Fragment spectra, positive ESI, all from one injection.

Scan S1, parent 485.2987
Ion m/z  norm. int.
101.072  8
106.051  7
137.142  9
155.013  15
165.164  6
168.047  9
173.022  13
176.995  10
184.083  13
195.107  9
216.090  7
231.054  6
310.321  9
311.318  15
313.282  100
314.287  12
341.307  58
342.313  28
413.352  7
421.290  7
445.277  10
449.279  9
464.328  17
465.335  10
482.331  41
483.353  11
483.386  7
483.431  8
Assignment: Low-mass fragments fit 165.164 C12H21+, 101.072 C4H9N2O+. No formula scored well. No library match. Eluted at 7.4 min.

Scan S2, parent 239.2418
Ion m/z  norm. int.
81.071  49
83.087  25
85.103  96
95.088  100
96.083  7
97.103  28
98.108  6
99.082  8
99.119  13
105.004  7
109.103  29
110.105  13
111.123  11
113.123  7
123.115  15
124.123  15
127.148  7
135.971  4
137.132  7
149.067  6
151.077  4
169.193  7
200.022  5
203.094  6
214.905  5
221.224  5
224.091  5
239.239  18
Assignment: No formula scored well. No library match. Eluted at 7.5 min.

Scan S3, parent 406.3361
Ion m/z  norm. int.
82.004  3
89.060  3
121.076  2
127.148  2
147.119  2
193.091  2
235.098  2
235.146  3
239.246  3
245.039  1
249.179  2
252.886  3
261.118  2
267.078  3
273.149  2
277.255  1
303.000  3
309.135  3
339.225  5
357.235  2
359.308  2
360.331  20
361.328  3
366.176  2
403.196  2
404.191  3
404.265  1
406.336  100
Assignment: Mass differences fit CH2O2 to 360.331. Low-mass fragments fit 127.148 C9H19+, 89.060 C4H9O2+. No formula scored well. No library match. Eluted at 7.6 min.

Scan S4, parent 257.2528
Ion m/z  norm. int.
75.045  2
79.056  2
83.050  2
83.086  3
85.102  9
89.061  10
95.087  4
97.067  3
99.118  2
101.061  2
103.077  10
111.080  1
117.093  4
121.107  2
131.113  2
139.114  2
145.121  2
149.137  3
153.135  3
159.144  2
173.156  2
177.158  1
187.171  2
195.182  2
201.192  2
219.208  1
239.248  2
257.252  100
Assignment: No formula scored well. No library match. Eluted at 7.5 min.

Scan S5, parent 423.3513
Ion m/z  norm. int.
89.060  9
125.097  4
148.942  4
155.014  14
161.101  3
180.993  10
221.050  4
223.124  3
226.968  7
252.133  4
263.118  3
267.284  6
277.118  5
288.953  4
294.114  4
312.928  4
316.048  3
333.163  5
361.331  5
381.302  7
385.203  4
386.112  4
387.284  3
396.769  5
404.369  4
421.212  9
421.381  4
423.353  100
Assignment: Mass differences fit C3H6 to 381.302. Low-mass fragments fit 125.097 C8H13O+, 89.060 C4H9O2+. No formula scored well. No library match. Eluted at 7.7 min.

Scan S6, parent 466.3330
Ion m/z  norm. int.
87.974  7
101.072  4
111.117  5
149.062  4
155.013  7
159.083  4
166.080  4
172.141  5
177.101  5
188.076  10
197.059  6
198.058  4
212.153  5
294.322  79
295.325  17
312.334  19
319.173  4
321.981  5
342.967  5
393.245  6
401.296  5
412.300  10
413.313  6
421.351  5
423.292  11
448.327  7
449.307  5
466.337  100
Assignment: Mass differences fit 3 H2O to 412.300. Low-mass fragments fit 111.117 C8H15+, 101.072 C4H9N2O+. No formula scored well. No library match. Eluted at 7.3 min.

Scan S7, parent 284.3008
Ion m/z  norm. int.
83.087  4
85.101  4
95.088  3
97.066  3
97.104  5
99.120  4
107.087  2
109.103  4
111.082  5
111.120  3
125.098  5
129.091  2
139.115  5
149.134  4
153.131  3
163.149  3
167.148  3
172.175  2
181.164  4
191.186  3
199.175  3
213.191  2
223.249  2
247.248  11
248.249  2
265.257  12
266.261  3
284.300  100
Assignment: Low-mass fragments fit 83.087 C6H11+. No formula scored well. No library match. Eluted at 7.6 min.

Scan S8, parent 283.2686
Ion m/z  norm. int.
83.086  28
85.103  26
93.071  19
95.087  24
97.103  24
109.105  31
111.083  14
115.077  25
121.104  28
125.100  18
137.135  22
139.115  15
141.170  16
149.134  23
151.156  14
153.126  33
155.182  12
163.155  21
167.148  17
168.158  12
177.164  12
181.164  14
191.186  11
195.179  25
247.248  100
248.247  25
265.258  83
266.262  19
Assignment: Mass differences fit H2O to 265.258, 2 H2O to 247.248. Low-mass fragments fit 83.086 C6H11+. No formula scored well. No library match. Eluted at 7.6 min.

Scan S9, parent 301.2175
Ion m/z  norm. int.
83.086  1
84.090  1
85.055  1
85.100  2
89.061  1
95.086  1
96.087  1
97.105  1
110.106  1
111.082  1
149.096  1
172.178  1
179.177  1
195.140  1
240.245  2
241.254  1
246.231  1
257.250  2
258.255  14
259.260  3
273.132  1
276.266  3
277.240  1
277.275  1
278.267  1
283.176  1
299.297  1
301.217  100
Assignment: Tentative composition C20H29O2+. A better scan would help confirm this. Eluted at 7.5 min.

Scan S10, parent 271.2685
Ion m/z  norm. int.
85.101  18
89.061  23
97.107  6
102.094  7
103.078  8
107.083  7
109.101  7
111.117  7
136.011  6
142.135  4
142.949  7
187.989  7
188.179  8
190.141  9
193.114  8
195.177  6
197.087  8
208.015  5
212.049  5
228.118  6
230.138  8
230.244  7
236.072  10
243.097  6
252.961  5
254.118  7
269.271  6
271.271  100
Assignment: No formula scored well. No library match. Eluted at 7.8 min.

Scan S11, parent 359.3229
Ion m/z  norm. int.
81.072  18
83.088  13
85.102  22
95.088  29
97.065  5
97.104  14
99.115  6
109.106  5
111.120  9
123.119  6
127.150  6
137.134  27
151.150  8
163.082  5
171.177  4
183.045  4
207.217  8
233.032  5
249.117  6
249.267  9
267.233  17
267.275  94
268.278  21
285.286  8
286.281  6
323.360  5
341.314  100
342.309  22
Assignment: Mass differences fit H2O to 341.314. Low-mass fragments fit 85.102 C6H13+. No formula scored well. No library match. Eluted at 7.7 min.

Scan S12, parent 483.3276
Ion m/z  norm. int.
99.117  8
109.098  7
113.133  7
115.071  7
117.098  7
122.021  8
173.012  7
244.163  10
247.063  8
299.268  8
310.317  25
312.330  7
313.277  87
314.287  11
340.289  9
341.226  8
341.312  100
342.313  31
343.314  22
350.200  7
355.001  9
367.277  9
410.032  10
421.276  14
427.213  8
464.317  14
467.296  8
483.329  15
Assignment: Low-mass fragments fit 113.133 C8H17+, 99.117 C7H15+. No formula scored well. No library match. Eluted at 7.3 min.

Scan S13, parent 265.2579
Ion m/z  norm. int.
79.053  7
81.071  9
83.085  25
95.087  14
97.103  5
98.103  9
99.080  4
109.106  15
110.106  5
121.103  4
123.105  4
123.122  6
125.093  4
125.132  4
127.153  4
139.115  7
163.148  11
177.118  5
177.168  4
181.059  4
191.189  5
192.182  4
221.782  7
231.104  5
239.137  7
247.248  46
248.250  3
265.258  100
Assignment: Mass differences fit H2O to 247.248. No formula scored well. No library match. Eluted at 7.6 min.

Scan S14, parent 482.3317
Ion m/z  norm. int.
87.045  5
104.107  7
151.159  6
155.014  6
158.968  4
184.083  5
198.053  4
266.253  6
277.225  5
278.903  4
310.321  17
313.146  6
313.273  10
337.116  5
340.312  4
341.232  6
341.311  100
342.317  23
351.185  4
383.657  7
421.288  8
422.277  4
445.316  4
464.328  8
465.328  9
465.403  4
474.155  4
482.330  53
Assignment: Mass differences fit C2H8NO4P to 341.311. Low-mass fragments fit 104.107 C5H14NO+. No formula scored well. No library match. Eluted at 7.3 min.

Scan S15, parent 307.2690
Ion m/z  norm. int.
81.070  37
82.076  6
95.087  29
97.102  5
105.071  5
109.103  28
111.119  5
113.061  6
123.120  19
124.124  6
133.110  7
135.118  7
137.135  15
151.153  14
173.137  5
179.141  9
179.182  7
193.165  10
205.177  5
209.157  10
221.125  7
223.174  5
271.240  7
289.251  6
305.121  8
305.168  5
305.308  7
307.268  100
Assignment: Low-mass fragments fit 105.071 C8H9+, 97.102 C7H13+, 95.087 C7H11+, 81.070 C6H9+. No formula scored well. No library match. Eluted at 7.4 min.

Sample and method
Source: Homo sapiens
MS platform: impact
Preparation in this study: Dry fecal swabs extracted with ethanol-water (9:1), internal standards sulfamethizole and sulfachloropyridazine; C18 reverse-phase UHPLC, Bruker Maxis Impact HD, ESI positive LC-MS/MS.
Clinical group: healthy
Time: day 2
Method: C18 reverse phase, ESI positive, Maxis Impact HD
Material: feces
Extract: ethanol-water (9:1)
Title: Malawi Legume Study
